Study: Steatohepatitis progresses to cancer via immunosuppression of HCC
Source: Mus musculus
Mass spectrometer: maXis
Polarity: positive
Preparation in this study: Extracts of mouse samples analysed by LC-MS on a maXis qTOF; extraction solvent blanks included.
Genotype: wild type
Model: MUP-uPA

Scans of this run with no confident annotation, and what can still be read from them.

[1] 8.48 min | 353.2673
353.2670 100 C21H37O4+ (precursor)
335.2572 22 C21H35O3+
261.2197 88 C18H29O+
243.2109 21 C18H27+
149.1304 10 C11H17+
135.1159 15 C10H15+
123.1174 14 C9H15+
121.1003 18 C9H13+
109.1015 17 C8H13+
81.0706 10 C6H9+
Assignment: Tentatively the lipid MG 18:3 (C21H36O4, [M+H]+). (p = 0.56)

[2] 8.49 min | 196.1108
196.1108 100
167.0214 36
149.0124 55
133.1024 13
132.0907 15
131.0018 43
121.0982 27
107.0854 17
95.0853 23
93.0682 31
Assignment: Fragments with one fitting formula: 107.0854 C8H11+, 95.0853 C7H11+.

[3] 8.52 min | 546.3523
546.3514 100 C26H54NNaO7P+ (precursor)
544.3904 5
544.3416 8
543.3409 23
488.2849 20
487.2789 47 C23H45NaO7P+
341.3004 8 C21H41O3+
184.0723 26
146.9816 9 C2H5NaO4P+
104.1080 14 C5H14NO+
Assignment: Tentatively the lipid LPC 18:0 (C26H54NO7P, [M+Na]+). (p = 0.67)

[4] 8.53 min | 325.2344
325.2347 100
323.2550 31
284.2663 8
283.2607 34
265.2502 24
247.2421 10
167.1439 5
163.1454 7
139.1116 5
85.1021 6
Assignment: Best ion formula, uncertain: C17H34NaO4+. This ion alone may not settle the call.

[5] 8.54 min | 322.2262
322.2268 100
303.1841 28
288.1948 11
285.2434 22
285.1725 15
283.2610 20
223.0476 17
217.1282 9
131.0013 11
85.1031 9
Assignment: Unknown.

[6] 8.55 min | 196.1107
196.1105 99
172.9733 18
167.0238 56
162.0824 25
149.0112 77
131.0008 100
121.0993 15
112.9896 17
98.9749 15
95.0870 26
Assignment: Unassigned.

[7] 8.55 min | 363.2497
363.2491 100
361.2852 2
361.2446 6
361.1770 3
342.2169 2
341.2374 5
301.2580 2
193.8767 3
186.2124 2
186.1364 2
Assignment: Best ion formula, uncertain: C22H35O4+. This scan alone may not settle the call.

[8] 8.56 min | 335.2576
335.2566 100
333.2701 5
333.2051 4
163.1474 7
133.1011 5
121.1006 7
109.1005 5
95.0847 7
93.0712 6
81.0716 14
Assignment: Best ion formula, uncertain: C21H35O3+.
